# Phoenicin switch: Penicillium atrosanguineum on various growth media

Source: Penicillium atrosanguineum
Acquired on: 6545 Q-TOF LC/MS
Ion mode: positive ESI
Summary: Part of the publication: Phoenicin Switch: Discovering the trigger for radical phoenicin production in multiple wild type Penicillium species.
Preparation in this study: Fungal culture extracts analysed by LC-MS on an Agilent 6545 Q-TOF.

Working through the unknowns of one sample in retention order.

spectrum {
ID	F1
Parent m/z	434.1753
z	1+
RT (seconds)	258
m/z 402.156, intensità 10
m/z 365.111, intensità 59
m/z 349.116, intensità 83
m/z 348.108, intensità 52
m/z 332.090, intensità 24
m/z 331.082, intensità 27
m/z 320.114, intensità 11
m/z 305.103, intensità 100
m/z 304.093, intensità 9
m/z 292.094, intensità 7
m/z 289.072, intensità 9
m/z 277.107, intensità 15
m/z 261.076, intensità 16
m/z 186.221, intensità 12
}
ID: Ranked ion formulas (unconfirmed): C17H28N3O10+ (78% of fragment height).

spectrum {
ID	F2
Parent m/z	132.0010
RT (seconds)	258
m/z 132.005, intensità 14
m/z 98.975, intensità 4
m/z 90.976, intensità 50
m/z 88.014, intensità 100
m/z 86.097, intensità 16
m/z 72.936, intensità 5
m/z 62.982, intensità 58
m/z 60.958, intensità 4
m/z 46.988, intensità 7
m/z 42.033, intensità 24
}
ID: Likely inorganic or metal-containing ion. A better scan would help confirm this.

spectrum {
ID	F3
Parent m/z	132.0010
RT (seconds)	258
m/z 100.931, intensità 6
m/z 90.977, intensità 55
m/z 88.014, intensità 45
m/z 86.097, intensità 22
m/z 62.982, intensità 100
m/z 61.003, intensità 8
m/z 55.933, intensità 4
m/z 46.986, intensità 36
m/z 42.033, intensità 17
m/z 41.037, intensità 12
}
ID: Likely inorganic or metal-containing ion.

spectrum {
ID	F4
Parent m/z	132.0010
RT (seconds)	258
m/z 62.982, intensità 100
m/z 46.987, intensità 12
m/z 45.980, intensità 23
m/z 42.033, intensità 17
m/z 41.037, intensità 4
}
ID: Likely inorganic or metal-containing ion.

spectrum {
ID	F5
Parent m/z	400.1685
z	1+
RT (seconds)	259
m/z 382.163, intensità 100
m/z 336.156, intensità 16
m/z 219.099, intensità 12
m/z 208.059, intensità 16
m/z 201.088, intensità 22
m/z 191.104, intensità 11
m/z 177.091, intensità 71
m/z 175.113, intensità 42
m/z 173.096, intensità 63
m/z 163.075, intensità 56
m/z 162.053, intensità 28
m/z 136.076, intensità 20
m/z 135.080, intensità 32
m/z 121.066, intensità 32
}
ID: By mass alone: 136.076 C8H10NO+, 121.066 C8H9O+. Commonly read as 136.076 (tyrosine immonium), though other structures fit.

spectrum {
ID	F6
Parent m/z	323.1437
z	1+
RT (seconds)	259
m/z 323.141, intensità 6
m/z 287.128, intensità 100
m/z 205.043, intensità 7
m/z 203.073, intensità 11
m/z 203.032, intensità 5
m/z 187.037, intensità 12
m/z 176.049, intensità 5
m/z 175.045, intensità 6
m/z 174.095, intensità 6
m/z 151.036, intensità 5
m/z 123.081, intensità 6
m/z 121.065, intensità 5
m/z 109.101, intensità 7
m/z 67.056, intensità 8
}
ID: By mass alone: 123.081 C8H11O+, 109.101 C8H13+.

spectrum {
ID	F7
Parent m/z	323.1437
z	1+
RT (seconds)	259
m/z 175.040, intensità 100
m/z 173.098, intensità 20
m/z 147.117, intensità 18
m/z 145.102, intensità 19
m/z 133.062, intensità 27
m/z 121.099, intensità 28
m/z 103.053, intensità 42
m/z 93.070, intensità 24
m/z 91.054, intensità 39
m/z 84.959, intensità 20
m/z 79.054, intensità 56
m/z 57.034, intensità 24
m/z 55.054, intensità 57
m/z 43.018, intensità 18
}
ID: By mass alone: 147.117 C11H15+, 145.102 C11H13+, 93.070 C7H9+, 91.054 C7H7+, 79.054 C6H7+, 57.034 C3H5O+, 55.054 C4H7+, 43.018 C2H3O+. Commonly read as 91.054 (benzyl or tropylium), though other structures fit.

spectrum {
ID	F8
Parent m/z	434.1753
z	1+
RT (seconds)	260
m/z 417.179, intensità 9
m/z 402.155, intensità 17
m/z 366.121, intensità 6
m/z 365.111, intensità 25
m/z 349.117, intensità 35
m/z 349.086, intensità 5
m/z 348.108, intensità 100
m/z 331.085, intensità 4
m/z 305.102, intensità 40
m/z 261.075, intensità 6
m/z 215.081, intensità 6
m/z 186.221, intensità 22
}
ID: Ranked ion formulas (unconfirmed): C17H28N3O10+ (71% of fragment height).

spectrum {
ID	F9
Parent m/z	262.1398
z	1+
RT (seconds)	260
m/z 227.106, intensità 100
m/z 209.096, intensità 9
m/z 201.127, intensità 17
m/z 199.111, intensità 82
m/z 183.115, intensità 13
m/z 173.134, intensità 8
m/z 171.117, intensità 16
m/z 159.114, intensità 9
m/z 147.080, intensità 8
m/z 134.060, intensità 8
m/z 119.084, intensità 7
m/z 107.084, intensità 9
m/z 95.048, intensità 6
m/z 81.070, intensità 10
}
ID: By mass alone: 81.070 C6H9+.

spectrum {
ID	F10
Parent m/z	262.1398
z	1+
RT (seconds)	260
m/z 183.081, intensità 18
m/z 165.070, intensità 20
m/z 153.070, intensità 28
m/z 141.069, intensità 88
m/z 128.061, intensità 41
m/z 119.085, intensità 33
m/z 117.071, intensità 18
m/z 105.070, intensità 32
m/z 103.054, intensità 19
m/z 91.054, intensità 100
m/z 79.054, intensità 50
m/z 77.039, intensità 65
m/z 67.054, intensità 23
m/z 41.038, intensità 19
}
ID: By mass alone: 119.085 C9H11+, 117.071 C9H9+, 105.070 C8H9+, 91.054 C7H7+, 79.054 C6H7+, 77.039 C6H5+, 67.054 C5H7+, 41.038 C3H5+. Commonly read as 91.054 (benzyl or tropylium), though other structures fit.

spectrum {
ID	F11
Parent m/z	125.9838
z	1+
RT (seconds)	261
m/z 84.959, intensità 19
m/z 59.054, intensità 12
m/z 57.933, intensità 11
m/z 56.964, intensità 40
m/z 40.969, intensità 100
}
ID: Likely inorganic or metal-containing ion.

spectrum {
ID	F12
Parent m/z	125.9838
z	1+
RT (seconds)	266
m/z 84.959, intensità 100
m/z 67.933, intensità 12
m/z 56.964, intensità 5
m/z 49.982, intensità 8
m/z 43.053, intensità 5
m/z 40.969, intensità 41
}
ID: Likely inorganic or metal-containing ion. A better scan would help confirm this.

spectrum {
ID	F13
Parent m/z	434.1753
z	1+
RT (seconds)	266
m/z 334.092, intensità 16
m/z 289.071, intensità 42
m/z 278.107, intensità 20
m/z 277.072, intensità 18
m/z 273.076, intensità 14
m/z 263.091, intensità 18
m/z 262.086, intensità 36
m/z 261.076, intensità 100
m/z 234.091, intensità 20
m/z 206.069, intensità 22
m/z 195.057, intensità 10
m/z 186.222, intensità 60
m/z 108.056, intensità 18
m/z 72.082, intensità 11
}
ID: Not annotated.

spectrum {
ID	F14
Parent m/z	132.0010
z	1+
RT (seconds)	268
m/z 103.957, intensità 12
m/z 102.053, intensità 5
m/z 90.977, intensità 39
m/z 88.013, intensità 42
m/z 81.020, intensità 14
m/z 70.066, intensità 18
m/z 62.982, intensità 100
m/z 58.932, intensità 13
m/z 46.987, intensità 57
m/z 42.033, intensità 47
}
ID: Likely inorganic or metal-containing ion.

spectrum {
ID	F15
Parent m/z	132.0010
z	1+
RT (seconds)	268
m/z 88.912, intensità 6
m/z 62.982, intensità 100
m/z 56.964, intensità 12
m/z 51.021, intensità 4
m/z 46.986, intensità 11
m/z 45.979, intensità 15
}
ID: Likely inorganic or metal-containing ion.

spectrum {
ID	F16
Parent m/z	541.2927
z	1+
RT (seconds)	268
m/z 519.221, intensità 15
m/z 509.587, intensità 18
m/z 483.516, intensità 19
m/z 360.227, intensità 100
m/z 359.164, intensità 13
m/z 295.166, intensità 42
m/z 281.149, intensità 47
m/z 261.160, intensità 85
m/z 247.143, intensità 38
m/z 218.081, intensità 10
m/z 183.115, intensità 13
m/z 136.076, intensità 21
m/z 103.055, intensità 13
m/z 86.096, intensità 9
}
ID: By mass alone: 103.055 C8H7+, 86.096 C5H12N+. Ranked ion formulas (unconfirmed): C27H45N2O7S+ (74% of fragment height).

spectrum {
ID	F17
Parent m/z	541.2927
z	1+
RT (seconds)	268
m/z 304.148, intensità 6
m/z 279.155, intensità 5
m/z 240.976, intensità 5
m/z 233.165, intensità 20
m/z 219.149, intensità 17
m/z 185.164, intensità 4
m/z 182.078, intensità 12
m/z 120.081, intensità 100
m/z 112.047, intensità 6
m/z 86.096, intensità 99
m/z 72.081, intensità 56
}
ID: By mass alone: 120.081 C8H10N+, 86.096 C5H12N+, 72.081 C4H10N+. Commonly read as 120.081 (phenylalanine immonium), 86.096 (leucine or isoleucine immonium), though other structures fit. Ranked ion formulas (unconfirmed): C27H45N2O7S+ (86% of fragment height).

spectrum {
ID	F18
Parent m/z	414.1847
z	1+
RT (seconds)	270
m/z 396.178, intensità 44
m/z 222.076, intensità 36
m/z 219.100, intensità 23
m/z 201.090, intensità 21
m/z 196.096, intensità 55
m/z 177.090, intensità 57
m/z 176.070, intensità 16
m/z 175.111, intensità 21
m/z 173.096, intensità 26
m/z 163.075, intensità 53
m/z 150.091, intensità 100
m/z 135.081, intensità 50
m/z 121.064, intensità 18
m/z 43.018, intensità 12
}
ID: By mass alone: 135.081 C9H11O+, 43.018 C2H3O+. Ranked ion formulas (unconfirmed): C18H28N3O8+ (97% of fragment height).

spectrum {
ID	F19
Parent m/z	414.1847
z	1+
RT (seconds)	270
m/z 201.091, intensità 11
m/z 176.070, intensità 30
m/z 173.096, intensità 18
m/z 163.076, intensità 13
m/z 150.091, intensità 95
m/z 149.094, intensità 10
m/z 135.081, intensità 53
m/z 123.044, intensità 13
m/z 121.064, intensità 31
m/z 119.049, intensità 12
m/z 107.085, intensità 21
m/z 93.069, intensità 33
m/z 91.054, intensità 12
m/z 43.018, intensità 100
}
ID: By mass alone: 135.081 C9H11O+, 123.044 C7H7O2+, 107.085 C8H11+, 93.069 C7H9+, 91.054 C7H7+, 43.018 C2H3O+. Ranked ion formulas (unconfirmed): C22H28N3O3S+ (100% of fragment height).

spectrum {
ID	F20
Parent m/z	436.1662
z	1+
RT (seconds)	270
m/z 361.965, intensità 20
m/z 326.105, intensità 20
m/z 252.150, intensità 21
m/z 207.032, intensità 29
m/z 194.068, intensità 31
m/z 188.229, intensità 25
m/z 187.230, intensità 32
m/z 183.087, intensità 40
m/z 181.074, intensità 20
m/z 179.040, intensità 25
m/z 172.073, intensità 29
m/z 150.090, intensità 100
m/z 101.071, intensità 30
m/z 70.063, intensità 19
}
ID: By mass alone: 101.071 C4H9N2O+.

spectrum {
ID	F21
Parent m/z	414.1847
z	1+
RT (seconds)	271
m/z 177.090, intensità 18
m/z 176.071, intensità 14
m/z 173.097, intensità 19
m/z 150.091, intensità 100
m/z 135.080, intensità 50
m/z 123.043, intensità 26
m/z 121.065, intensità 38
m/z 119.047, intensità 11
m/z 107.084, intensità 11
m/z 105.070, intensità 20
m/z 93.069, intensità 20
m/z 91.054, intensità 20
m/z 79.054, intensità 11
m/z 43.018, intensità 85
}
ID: By mass alone: 105.070 C8H9+, 93.069 C7H9+, 91.054 C7H7+, 79.054 C6H7+, 43.018 C2H3O+. Commonly read as 91.054 (benzyl or tropylium), though other structures fit. Ranked ion formulas (unconfirmed): C22H28N3O3S+ (100% of fragment height).

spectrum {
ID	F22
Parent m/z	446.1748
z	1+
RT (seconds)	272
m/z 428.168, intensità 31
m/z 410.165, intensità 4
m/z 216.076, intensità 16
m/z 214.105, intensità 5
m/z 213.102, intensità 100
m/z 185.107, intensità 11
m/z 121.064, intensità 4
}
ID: Ranked ion formulas (unconfirmed): C18H28N3O10+ (85% of fragment height). Top candidate: [M+H]+ of C18H27N3O10. Under C18H28N3O10+: peaks explained: 428.168 C18H26N3O9+, 216.076 C11H10N3O2+, 213.102 C13H13N2O+, 185.107 C12H13N2+, 121.064 C8H9O+.

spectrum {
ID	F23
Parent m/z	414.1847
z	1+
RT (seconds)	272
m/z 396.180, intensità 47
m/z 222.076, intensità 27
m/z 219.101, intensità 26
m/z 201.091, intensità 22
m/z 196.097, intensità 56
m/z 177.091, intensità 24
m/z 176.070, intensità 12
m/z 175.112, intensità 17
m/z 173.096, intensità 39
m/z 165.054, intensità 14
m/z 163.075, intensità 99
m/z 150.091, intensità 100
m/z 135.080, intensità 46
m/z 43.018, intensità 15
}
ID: By mass alone: 43.018 C2H3O+. Ranked ion formulas (unconfirmed): C18H28N3O8+ (91% of fragment height).

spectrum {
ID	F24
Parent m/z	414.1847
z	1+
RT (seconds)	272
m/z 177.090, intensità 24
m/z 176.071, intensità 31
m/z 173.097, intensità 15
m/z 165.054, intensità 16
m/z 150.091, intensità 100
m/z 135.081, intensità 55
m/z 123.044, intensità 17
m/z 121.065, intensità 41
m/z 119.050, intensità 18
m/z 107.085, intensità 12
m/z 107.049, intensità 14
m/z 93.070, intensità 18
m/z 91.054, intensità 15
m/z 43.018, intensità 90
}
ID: By mass alone: 135.081 C9H11O+, 123.044 C7H7O2+, 107.085 C8H11+, 93.070 C7H9+, 91.054 C7H7+, 43.018 C2H3O+. Ranked ion formulas (unconfirmed): C22H28N3O3S+ (97% of fragment height).

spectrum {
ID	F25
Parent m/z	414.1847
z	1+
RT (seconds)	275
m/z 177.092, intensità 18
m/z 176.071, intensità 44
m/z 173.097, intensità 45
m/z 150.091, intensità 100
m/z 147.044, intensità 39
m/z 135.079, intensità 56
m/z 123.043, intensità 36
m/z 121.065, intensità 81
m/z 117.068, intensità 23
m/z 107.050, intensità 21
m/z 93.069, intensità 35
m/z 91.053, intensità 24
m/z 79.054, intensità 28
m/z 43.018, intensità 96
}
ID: By mass alone: 121.065 C8H9O+, 107.050 C7H7O+, 93.069 C7H9+, 79.054 C6H7+, 43.018 C2H3O+.

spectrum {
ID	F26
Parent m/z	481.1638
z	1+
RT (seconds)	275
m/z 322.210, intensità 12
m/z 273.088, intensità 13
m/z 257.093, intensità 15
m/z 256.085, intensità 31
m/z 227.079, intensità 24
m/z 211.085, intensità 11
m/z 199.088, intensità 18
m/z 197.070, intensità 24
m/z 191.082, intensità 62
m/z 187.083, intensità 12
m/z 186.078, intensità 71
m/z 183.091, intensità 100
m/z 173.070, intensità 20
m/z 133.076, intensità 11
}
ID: Ranked ion formulas (unconfirmed): C22H29N2O8S+ (93% of fragment height).

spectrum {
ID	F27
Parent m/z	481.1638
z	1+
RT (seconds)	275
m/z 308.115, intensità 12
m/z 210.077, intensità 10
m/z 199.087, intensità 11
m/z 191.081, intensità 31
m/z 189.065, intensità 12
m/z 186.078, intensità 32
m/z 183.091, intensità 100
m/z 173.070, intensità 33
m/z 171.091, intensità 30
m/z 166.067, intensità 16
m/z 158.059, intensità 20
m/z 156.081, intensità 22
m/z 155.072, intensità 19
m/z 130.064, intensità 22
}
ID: By mass alone: 171.091 C11H11N2+, 156.081 C11H10N+, 130.064 C9H8N+. Commonly read as 130.064 (indole methylene), though other structures fit.

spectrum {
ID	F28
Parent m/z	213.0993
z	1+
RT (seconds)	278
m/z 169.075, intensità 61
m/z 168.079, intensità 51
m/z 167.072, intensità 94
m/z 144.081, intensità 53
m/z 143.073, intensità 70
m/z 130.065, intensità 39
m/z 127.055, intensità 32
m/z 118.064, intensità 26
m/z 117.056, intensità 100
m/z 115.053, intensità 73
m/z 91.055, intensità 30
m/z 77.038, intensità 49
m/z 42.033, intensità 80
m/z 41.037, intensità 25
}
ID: Mass differences fit CH3NO to 168.079. By mass alone: 144.081 C10H10N+, 130.065 C9H8N+, 115.053 C9H7+, 91.055 C7H7+, 77.038 C6H5+, 42.033 C2H4N+, 41.037 C3H5+. Commonly read as 130.065 (indole methylene), 91.055 (benzyl or tropylium), though other structures fit.

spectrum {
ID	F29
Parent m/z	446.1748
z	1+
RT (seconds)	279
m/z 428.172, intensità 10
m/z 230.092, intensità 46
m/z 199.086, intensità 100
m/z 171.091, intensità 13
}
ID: By mass alone: 171.091 C11H11N2+. Ranked ion formulas (unconfirmed): C18H28N3O10+ (82% of fragment height).
